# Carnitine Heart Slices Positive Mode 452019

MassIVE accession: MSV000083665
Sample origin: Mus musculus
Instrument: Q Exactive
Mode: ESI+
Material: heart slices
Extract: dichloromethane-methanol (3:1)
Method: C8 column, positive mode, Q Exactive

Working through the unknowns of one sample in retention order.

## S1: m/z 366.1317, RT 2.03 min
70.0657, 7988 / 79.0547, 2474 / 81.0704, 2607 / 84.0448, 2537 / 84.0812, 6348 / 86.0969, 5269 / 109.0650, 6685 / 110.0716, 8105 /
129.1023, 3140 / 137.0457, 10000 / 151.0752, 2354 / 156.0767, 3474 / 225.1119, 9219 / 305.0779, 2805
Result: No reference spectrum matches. No confident formula. Fragments with one fitting formula: 156.0767 C6H10N3O2+, 110.0716 C5H8N3+, 109.0650 C7H9O+, 86.0969 C5H12N+, 84.0812 C5H10N+, 84.0448 C4H6NO+, 81.0704 C6H9+, 79.0547 C6H7+, 70.0657 C4H8N+. Possible markers: 110.0716 (histidine immonium), 84.0812 (lysine or pipecolate immonium), 84.0448 (glutamate or glutamine fragment).

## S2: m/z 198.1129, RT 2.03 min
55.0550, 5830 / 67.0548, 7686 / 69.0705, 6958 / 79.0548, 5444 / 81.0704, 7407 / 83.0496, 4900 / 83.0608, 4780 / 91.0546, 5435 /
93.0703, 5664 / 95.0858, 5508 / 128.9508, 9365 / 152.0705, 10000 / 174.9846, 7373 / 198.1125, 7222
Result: Ion formula probably C10H16NO3+. (p = 0.82).
Assigned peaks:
55.0550: C4H7+
67.0548: C5H7+
69.0705: C5H9+
79.0548: C6H7+
81.0704: C6H9+
83.0496: C5H7O+
91.0546: C7H7+
93.0703: C7H9+
95.0858: C7H11+
152.0705: C8H10NO2+
198.1125: C10H16NO3+ precursor

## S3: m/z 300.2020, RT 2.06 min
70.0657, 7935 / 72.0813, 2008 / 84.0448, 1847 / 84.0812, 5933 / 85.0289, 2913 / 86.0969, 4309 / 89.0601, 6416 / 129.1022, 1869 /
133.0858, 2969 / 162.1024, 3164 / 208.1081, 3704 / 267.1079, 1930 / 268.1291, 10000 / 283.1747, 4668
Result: Ion formula probably C12H30NO7+. This scan alone may not settle the call. (p = 0.79).
Assigned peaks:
85.0289: C4H5O2+
89.0601: C4H9O2+
133.0858: C6H13O3+
283.1747: C12H27O7+

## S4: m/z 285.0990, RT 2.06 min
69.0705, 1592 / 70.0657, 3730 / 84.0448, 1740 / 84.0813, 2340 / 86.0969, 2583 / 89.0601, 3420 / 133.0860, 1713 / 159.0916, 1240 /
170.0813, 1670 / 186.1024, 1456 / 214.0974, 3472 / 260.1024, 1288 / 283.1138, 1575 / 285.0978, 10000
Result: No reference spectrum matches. Tentative formulas, best first: C14H13N4O3+ 0.09. Fragments with one fitting formula: 159.0916 C10H11N2+, 89.0601 C4H9O2+, 86.0969 C5H12N+, 84.0813 C5H10N+, 84.0448 C4H6NO+, 70.0657 C4H8N+, 69.0705 C5H9+. Possible markers: 159.0916 (tryptophan immonium), 89.0601 (polyethylene glycol unit), 86.0969 (leucine or isoleucine immonium).

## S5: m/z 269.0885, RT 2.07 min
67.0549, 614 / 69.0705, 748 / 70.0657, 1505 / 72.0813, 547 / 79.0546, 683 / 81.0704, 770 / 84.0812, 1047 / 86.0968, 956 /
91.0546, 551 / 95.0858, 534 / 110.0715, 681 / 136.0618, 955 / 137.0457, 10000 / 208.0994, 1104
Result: [M+H]+ of C10H12N4O5; best candidate, uncertain: Allopurinol riboside, OCC1OC(n2ncc3c(O)ncnc32)C(O)C1O. (p = 0.66).
Assigned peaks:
67.0549: C5H7+
69.0705: C5H9+
70.0657: C4H8N+
72.0813: C4H10N+
79.0546: C6H7+
81.0704: C6H9+
84.0812: C5H10N+
91.0546: C7H7+
95.0858: C7H11+
110.0715: C5H8N3+
137.0457: C5H5N4O+
Structure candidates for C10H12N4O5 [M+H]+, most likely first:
Allopurinol riboside, OCC1OC(n2ncc3c(O)ncnc32)C(O)C1O, p=66%
Inosine, O=c1nc[nH]c2c1ncn2C1OC(CO)C(O)C1O, p=20%
something else, p=14%

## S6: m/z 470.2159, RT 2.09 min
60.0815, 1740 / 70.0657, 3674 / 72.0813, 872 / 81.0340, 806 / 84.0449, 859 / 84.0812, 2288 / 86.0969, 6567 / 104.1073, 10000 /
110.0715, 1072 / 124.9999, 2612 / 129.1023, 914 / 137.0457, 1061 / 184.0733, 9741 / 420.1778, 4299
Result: Ion formula probably C19H37NO10P+. This scan alone may not settle the call. (p = 0.81).
Assigned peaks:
60.0815: C3H10N+
70.0657: C4H8N+
72.0813: C4H10N+
81.0340: C5H5O+
84.0449: C4H6NO+
84.0812: C5H10N+
86.0969: C5H12N+
104.1073: C5H14NO+
124.9999: C2H6O4P+
137.0457: C4H9O5+
420.1778: C18H31NO8P+

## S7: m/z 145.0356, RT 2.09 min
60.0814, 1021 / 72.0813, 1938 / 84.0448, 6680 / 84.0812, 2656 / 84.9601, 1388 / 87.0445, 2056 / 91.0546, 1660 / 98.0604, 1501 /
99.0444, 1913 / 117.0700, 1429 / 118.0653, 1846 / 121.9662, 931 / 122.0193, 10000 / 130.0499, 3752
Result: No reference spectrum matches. No confident formula. Fragments with one fitting formula: 99.0444 C5H7O2+, 87.0445 C4H7O2+, 84.0448 C4H6NO+. Possible markers: 84.0448 (glutamate or glutamine fragment).

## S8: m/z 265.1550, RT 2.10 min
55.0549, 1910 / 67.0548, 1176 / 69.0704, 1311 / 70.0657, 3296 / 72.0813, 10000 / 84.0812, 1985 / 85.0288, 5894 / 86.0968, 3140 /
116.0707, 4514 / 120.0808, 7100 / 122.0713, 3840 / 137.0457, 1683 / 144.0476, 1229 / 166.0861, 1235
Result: [M+H]+ of C14H20N2O3; a weak lead is Valylphenylalanine, CC(C)C(N)C(=O)NC(Cc1ccccc1)C(=O)O or something close to it. (p = 0.56).
Assigned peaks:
55.0549: C4H7+
67.0548: C5H7+
69.0704: C5H9+
70.0657: C4H8N+
72.0813: C4H10N+
84.0812: C5H10N+
85.0288: C4H5O2+
86.0968: C5H12N+
116.0707: C5H10NO2+
120.0808: C8H10N+
166.0861: C9H12NO2+
Structure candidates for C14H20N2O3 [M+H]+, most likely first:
Valylphenylalanine, CC(C)C(N)C(=O)NC(Cc1ccccc1)C(=O)O, p=24%
something else, p=76%

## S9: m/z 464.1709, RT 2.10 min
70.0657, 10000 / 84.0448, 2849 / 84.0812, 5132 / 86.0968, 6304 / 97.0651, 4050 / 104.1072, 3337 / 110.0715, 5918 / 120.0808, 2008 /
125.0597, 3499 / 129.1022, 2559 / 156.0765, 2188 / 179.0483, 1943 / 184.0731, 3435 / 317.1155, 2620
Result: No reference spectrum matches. No confident formula. Fragments with one fitting formula: 156.0765 C6H10N3O2+, 120.0808 C8H10N+, 110.0715 C5H8N3+, 104.1072 C5H14NO+, 97.0651 C6H9O+, 86.0968 C5H12N+, 84.0812 C5H10N+, 84.0448 C4H6NO+, 70.0657 C4H8N+. Possible markers: 120.0808 (phenylalanine immonium), 110.0715 (histidine immonium), 104.1072 (choline).

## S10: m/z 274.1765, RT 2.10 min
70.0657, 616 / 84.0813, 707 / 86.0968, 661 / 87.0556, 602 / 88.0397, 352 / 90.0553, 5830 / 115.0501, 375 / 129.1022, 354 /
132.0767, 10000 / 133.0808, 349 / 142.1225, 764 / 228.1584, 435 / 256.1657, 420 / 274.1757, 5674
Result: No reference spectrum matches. Tentative formulas, best first: C12H24N3O4+ 0.63. The first would be C12H23N3O4 as [M+H]+. Under C12H24N3O4+: peaks explained: 256.1657 C12H22N3O3+, 142.1225 C8H16NO+, 132.0767 C4H10N3O2+, 90.0553 C3H8NO2+, 87.0556 C3H7N2O+, 86.0968 C5H12N+, 84.0813 C5H10N+, 70.0657 C4H8N+.

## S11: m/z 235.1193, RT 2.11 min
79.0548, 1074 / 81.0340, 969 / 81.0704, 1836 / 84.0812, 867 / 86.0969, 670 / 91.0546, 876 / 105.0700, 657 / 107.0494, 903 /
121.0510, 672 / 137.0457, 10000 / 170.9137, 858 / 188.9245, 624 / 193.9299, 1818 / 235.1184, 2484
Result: Ion formula probably C11H15N4O2+. The call may need more than this one scan. (p = 0.61).
Assigned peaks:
79.0548: C6H7+
81.0340: C5H5O+
81.0704: C6H9+
84.0812: C5H10N+
86.0969: C5H12N+
91.0546: C7H7+
105.0700: C8H9+
107.0494: C7H7O+
121.0510: C5H5N4+
137.0457: C5H5N4O+
235.1184: C11H15N4O2+ precursor
Structure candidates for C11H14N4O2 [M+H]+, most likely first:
Cyclo(his-pro), O=C1C(Cc2cnc[nH]2)N=C(O)C2CCCN12, p=41%
something else, p=59%

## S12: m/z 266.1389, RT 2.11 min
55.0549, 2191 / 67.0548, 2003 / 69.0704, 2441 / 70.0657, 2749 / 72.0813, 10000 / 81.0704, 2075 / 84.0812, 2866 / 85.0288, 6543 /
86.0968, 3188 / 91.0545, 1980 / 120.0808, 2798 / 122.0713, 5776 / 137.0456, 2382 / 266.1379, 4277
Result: Ion formula probably C14H20NO4+. The call may need more than this one scan. (p = 0.58).
Assigned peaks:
55.0549: C4H7+
67.0548: C5H7+
69.0704: C5H9+
70.0657: C4H8N+
72.0813: C4H10N+
81.0704: C6H9+
84.0812: C5H10N+
85.0288: C4H5O2+
86.0968: C5H12N+
91.0545: C7H7+
120.0808: C8H10N+
266.1379: C14H20NO4+ precursor

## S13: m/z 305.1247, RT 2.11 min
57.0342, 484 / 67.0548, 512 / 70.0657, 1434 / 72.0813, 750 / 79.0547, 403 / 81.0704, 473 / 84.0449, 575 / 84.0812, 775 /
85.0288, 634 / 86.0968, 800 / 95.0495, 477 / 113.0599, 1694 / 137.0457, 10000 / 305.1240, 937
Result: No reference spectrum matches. Tentative formulas, best first: C14H17N4O4+ 0.11. Fragments with one fitting formula: 113.0599 C6H9O2+, 86.0968 C5H12N+, 85.0288 C4H5O2+, 84.0812 C5H10N+, 84.0449 C4H6NO+, 72.0813 C4H10N+, 70.0657 C4H8N+, 67.0548 C5H7+.

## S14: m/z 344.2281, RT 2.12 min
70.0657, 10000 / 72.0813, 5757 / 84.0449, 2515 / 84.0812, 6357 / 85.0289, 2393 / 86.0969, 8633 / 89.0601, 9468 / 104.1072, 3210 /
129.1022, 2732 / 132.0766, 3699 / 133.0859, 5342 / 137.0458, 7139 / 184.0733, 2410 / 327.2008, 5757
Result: Composition C14H34NO8+; not identified further. This scan alone may not settle the call. (p = 0.92).
Assigned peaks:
85.0289: C4H5O2+
89.0601: C4H9O2+
133.0859: C6H13O3+
137.0458: C4H9O5+
327.2008: C14H31O8+

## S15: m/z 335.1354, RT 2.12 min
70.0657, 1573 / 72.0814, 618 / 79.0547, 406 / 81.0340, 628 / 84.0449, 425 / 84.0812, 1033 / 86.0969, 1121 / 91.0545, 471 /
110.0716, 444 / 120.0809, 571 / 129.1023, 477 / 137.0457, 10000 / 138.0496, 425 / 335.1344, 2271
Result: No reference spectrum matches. Tentative formulas, best first: C15H19N4O5+ 0.14. Fragments with one fitting formula: 120.0809 C8H10N+, 86.0969 C5H12N+, 84.0812 C5H10N+, 81.0340 C5H5O+, 72.0814 C4H10N+, 70.0657 C4H8N+. Possible markers: 70.0657 (proline immonium).

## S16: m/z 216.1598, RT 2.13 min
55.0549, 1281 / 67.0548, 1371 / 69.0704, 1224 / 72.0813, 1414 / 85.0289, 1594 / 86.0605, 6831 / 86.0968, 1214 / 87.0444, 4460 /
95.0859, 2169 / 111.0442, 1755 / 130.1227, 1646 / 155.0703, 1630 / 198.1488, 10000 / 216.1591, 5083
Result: C11H22NO3+; most likely C11H21NO3 as [M+H]+. No structure assigned. (p = 0.79).
Assigned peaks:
55.0549: C4H7+
67.0548: C5H7+
69.0704: C5H9+
72.0813: C4H10N+
85.0289: C4H5O2+
86.0605: C4H8NO+
86.0968: C5H12N+
87.0444: C4H7O2+
95.0859: C7H11+
111.0442: C6H7O2+
130.1227: C7H16NO+
198.1488: C11H20NO2+
216.1591: C11H22NO3+ precursor

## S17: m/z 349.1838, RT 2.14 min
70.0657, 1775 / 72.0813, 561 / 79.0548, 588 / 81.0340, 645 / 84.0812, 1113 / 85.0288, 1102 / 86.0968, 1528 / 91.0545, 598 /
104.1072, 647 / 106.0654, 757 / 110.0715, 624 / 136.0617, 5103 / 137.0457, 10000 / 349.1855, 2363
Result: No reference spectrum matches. No confident formula. Fragments with one fitting formula: 110.0715 C5H8N3+, 106.0654 C7H8N+, 104.1072 C5H14NO+, 91.0545 C7H7+, 86.0968 C5H12N+, 85.0288 C4H5O2+, 84.0812 C5H10N+, 81.0340 C5H5O+, 79.0548 C6H7+, 72.0813 C4H10N+, 70.0657 C4H8N+. Possible markers: 70.0657 (proline immonium).

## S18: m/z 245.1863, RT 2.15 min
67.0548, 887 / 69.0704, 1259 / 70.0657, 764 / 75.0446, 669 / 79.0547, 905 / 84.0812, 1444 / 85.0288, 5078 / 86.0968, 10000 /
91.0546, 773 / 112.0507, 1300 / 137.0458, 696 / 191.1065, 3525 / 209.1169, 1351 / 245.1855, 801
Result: C12H25N2O3+; most likely C12H24N2O3 as [M+H]+. No structure assigned. This scan alone may not settle the call. (p = 0.70).
Assigned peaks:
67.0548: C5H7+
69.0704: C5H9+
70.0657: C4H8N+
75.0446: C3H7O2+
79.0547: C6H7+
84.0812: C5H10N+
85.0288: C4H5O2+
86.0968: C5H12N+
91.0546: C7H7+
245.1855: C12H25N2O3+ precursor

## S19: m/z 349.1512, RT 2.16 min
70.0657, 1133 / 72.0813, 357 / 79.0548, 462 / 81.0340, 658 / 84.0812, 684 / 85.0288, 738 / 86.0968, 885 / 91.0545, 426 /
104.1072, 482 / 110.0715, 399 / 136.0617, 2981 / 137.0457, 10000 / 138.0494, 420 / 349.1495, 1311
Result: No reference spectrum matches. No confident formula. Fragments with one fitting formula: 86.0968 C5H12N+, 85.0288 C4H5O2+, 84.0812 C5H10N+, 81.0340 C5H5O+, 70.0657 C4H8N+.

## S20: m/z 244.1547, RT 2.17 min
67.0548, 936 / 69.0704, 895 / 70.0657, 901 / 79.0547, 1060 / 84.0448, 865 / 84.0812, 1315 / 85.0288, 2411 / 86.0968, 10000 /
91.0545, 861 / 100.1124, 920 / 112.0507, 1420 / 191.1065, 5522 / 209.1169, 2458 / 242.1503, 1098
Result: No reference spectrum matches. Tentative formulas, best first: C12H22NO4+ 0.40. Fragments with one fitting formula: 100.1124 C6H14N+, 86.0968 C5H12N+, 85.0288 C4H5O2+, 84.0812 C5H10N+, 84.0448 C4H6NO+, 79.0547 C6H7+, 70.0657 C4H8N+, 69.0704 C5H9+, 67.0548 C5H7+. Possible markers: 86.0968 (leucine or isoleucine immonium).

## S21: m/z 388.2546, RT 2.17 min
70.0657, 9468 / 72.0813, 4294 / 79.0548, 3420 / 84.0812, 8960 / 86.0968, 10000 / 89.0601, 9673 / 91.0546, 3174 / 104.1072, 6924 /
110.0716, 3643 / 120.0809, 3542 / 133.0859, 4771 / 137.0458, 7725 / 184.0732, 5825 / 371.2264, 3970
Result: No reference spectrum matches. Tentative formulas, best first: C17H34N5O5+ 0.87. The first would be C17H33N5O5 as [M+H]+. Under C17H34N5O5+: fragments: 120.0809 C8H10N+, 110.0716 C5H8N3+, 104.1072 C5H14NO+, 91.0546 C7H7+, 86.0968 C5H12N+, 84.0812 C5H10N+, 79.0548 C6H7+, 72.0813 C4H10N+, 70.0657 C4H8N+.

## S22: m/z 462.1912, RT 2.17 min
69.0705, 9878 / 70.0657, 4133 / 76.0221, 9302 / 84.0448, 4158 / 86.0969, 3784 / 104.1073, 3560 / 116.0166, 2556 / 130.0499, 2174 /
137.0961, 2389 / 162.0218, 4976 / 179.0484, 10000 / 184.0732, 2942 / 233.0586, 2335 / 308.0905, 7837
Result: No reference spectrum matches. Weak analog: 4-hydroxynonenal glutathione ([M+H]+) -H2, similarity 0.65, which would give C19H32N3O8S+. No confident formula. Fragments with one fitting formula: 130.0499 C5H8NO3+, 104.1073 C5H14NO+, 86.0969 C5H12N+, 84.0448 C4H6NO+, 70.0657 C4H8N+, 69.0705 C5H9+. Possible markers: 104.1073 (choline), 84.0448 (glutamate or glutamine fragment), 70.0657 (proline immonium).

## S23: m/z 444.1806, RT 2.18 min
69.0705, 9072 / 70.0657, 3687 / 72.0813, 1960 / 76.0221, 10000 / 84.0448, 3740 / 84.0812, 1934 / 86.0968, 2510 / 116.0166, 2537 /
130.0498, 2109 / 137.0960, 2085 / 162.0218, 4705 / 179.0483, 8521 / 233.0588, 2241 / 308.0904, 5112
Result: C19H30N3O7S+; most likely C19H29N3O7S as [M+H]+. No structure assigned. (p = 0.82).
Assigned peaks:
69.0705: C5H9+
70.0657: C4H8N+
72.0813: C4H10N+
76.0221: C2H6NS+
84.0448: C4H6NO+
84.0812: C5H10N+
86.0968: C5H12N+
116.0166: C4H6NOS+
130.0498: C5H8NO3+
137.0960: C9H13O+
Structure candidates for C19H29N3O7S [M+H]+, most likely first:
CCCCC=CC=CC(=O)NC(CCC(=O)NC(CS)C(=O)NCC(=O)O)C(=O)O (in silico), p=20%
something else, p=80%

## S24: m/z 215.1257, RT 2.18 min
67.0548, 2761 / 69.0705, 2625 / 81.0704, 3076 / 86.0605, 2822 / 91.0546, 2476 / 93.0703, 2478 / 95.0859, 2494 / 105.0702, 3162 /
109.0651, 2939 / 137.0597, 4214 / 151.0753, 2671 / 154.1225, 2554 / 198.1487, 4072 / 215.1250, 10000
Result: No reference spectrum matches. No confident formula.

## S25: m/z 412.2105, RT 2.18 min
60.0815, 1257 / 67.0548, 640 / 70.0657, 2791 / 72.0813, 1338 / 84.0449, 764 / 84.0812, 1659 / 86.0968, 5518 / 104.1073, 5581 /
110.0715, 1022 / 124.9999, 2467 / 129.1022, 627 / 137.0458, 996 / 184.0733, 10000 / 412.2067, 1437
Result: A weak lead: LPC 9:1;O, C17H34NO8P, [M+H]+. (p = 0.71).
Assigned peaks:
60.0815: C3H10N+
67.0548: C5H7+
70.0657: C4H8N+
72.0813: C4H10N+
84.0449: C4H6NO+
84.0812: C5H10N+
86.0968: C5H12N+
104.1073: C5H14NO+
124.9999: C2H6O4P+
137.0458: C4H9O5+
412.2067: C17H35NO8P+ precursor

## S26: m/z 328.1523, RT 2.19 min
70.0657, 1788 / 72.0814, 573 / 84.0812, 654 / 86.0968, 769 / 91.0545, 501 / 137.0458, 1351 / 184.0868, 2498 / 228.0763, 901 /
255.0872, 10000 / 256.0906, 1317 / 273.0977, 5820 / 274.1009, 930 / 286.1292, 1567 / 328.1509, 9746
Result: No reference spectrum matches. No confident formula. Fragments with one fitting formula: 91.0545 C7H7+, 86.0968 C5H12N+, 84.0812 C5H10N+, 72.0814 C4H10N+, 70.0657 C4H8N+. Possible markers: 70.0657 (proline immonium).

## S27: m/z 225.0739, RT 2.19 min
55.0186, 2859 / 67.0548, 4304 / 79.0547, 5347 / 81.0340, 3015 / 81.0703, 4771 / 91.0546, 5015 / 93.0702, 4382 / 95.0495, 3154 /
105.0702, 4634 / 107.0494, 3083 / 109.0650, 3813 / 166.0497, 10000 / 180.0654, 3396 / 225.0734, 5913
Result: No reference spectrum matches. No confident formula. Fragments with one fitting formula: 109.0650 C7H9O+, 95.0495 C6H7O+, 93.0702 C7H9+, 81.0703 C6H9+, 81.0340 C5H5O+, 79.0547 C6H7+, 67.0548 C5H7+, 55.0186 C3H3O+.

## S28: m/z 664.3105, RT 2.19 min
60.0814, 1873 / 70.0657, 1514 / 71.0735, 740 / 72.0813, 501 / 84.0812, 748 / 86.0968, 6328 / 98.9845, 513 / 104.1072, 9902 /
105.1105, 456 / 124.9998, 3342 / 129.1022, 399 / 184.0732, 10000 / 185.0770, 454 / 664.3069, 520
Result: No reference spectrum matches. No confident formula. Fragments with one fitting formula: 104.1072 C5H14NO+, 86.0968 C5H12N+, 84.0812 C5H10N+, 72.0813 C4H10N+, 70.0657 C4H8N+, 60.0814 C3H10N+. Possible markers: 104.1072 (choline), 70.0657 (proline immonium).

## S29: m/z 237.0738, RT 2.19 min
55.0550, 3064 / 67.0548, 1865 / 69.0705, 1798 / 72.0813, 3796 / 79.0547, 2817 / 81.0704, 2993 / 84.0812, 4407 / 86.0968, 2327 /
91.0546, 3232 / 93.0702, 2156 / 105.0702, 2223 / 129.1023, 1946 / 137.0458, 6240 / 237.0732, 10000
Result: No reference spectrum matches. No confident formula. Fragments with one fitting formula: 105.0702 C8H9+, 93.0702 C7H9+, 91.0546 C7H7+, 86.0968 C5H12N+, 84.0812 C5H10N+, 81.0704 C6H9+, 79.0547 C6H7+, 72.0813 C4H10N+, 69.0705 C5H9+, 67.0548 C5H7+, 55.0550 C4H7+. Possible markers: 91.0546 (benzyl or tropylium), 86.0968 (leucine or isoleucine immonium), 84.0812 (lysine or pipecolate immonium).
